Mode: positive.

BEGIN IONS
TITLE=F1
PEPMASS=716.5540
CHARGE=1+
87.044 8 C4H7O2+
89.060 100 C4H9O2+
91.929 9
133.086 57 C6H13O3+
139.094 4
177.112 18 C8H17O4+
180.972 5
254.981 5
447.348 5
END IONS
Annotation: Ion C36H78NO12+, likely [M+NH4]+ of C36H74O12; structure open. Class: Organooxygen compounds. (p = 0.74). Eluted at 456 s.
Chance of each structure for C36H74O12 [M+NH4]+: CCCCCCCCCCCCCCOCCOCCOCCOCCOCCOCCOCCOCCOCCOCCOCCO, p=0.46; other, p=0.54

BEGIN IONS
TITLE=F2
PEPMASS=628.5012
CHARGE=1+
89.060 100 C4H9O2+
133.086 58 C6H13O3+
177.112 18 C8H17O4+
415.256 9 C18H39O10+
END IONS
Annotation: Tentatively CCCCCCCCCCCCCCOCCOCCOCCOCCOCCOCCOCCOCCOCCO or a related isomer (C32H66O10, [M+NH4]+). Class: Organooxygen compounds. (p = 0.66). Eluted at 459 s.
Chance of each structure for C32H66O10 [M+NH4]+: CCCCCCCCCCCCCCOCCOCCOCCOCCOCCOCCOCCOCCOCCO, p=0.66; other, p=0.34

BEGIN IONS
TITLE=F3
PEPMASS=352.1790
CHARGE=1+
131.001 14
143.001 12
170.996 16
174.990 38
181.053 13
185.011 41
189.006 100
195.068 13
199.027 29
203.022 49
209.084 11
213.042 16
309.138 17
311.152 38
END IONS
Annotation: Likely metal adduct ion. (p = 0.76). Eluted at 459 s.

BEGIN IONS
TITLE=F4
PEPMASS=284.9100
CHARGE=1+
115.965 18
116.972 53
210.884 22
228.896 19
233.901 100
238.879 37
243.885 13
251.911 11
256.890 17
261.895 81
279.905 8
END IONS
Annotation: Likely inorganic or metal-containing ion. (p = 0.80). Eluted at 459 s.

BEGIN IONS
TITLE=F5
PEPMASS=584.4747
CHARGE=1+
89.060 100 C4H9O2+
133.086 62 C6H13O3+
177.113 17 C8H17O4+
371.230 16
END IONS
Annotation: Tentatively CCCCCCCCCCCCCCOCCOCCOCCOCCOCCOCCOCCOCCO or a related isomer (C30H62O9, [M+NH4]+). Class: Organooxygen compounds. (p = 0.60). Eluted at 461 s.
Chance of each structure for C30H62O9 [M+NH4]+: CCCCCCCCCCCCCCOCCOCCOCCOCCOCCOCCOCCOCCO, p=0.60; other, p=0.40

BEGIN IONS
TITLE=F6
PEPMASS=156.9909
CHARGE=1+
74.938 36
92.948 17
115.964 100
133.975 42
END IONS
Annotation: Likely inorganic or metal-containing ion. (p = 0.80). Eluted at 462 s.

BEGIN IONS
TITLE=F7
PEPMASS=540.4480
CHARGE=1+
89.060 100
133.086 64
177.112 15
327.202 26 C14H31O8+
END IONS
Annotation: Tentatively CCCCCCCCCCCCCCOCCOCCOCCOCCOCCOCCOCCO or a related isomer (C28H58O8, [M+NH4]+). Class: Organooxygen compounds. (p = 0.61). Eluted at 463 s.
Chance of each structure for C28H58O8 [M+NH4]+: CCCCCCCCCCCCCCOCCOCCOCCOCCOCCOCCOCCO, p=0.61; other, p=0.39

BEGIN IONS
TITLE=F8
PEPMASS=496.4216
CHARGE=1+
89.060 100
104.107 13
133.086 60
177.113 14
184.074 12
283.175 44 C12H27O7+
END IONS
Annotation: Ion C26H58NO7+, likely [M+NH4]+ of C26H54O7; structure open. Class: Organooxygen compounds. (p = 0.90). Eluted at 464 s.
Chance of each structure for C26H54O7 [M+NH4]+: 3,6,9,12,15,18-Hexaoxadotriacontan-1-ol, CCCCCCCCCCCCCCOCCOCCOCCOCCOCCOCCO, p=0.30; CCCCCCCCCCCCC(C)OCCOCCOCCOCCOCCOCCO (in silico), p=0.07; other, p=0.63

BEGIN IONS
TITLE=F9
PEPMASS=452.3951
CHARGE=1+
89.060 100
133.086 61
152.887 4
177.112 6
201.088 4
239.149 58 C10H23O6+
END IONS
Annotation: [M+NH4]+ of C24H50O6; probably CCCCCCCCCCCCCCOCCOCCOCCOCCOCCO or a near isomer. Class: Organooxygen compounds. (p = 0.74). Eluted at 465 s.
Chance of each structure for C24H50O6 [M+NH4]+: CCCCCCCCCCCCCCOCCOCCOCCOCCOCCO, p=0.74; other, p=0.26

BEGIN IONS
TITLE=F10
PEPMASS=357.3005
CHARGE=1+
67.055 41 C5H7+
69.070 55 C5H9+
81.070 58 C6H9+
83.086 60 C6H11+
95.086 77 C7H11+
97.101 45 C7H13+
107.086 40 C8H11+
109.101 48 C8H13+
121.101 100 C9H13+
135.117 81 C10H15+
149.133 38 C11H17+
247.242 70 C18H31+
265.253 61 C18H33O+
339.291 40 C21H39O3+
END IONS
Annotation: A weak lead: MG 18:1, C21H40O4, [M+H]+. (p = 0.51). Eluted at 467 s.

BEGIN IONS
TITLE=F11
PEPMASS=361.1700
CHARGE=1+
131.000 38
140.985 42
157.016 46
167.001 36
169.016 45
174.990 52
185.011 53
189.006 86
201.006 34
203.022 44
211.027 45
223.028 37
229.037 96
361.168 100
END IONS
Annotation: Probably not a sample metabolite as such: nickel adduct ion, NiC17H35O2S+. (p = 0.69). Eluted at 468 s.

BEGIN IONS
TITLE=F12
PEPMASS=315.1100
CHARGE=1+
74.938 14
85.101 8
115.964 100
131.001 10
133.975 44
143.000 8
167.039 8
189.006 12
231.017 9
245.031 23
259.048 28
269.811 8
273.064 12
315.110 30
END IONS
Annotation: Losses from the precursor: C3H6 to 273.064, C4H8 to 259.048. Fragments with one fitting formula: 85.101 C6H13+. Eluted at 470 s.

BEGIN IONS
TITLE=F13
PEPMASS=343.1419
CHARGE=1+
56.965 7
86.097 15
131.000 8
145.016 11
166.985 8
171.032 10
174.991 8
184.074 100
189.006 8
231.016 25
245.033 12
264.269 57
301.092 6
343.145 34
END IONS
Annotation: Fragments with one fitting formula: 86.097 C5H12N+. Eluted at 470 s.

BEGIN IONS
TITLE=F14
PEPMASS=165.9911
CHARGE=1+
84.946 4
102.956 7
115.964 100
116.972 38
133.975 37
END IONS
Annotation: Likely inorganic or metal-containing ion. (p = 0.80). Eluted at 473 s.

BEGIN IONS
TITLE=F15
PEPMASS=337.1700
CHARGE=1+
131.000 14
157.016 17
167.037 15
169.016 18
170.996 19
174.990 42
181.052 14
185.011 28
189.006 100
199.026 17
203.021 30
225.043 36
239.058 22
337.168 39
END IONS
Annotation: Probably not a sample metabolite as such: nickel adduct ion, NiC15H35O2S+. (p = 0.66). Eluted at 475 s.

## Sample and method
Organism or sample type: Mus musculus
MS platform: Q Exactive
This injection: material: esophagus; extract: methanol-water (1:1); method: reverse phase C18, positive ESI, Q Exactive
Title: ABX 3D Mouse Plates 1-16
